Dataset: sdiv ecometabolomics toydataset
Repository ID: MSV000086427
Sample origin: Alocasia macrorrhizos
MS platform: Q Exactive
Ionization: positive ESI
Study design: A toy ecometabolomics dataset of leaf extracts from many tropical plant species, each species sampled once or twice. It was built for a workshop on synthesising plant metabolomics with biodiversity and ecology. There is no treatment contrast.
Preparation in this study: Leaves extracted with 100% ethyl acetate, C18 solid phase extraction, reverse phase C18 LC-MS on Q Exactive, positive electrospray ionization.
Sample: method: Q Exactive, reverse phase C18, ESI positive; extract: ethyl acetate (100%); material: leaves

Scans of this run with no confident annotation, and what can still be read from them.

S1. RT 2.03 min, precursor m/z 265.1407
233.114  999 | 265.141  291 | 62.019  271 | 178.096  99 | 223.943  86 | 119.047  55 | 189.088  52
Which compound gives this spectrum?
Best ion formula, uncertain: C13H22NaO4+. Confidence 0.72.
Peak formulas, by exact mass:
265.141: C13H22NaO4+ precursor
233.114: C12H18NaO3+ loss of CH4O
189.088: C10H14NaO2+ loss of C3H8O2
119.047: C6H8NaO+

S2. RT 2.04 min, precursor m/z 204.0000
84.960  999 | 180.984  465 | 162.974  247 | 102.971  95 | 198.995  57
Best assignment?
Likely inorganic or metal-containing ion. Confidence 0.80.

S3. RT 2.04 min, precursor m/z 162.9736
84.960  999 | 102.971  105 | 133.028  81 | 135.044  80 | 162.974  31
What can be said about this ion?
Likely calcium adduct ion: CaC3H7O3S+. Confidence 0.60.
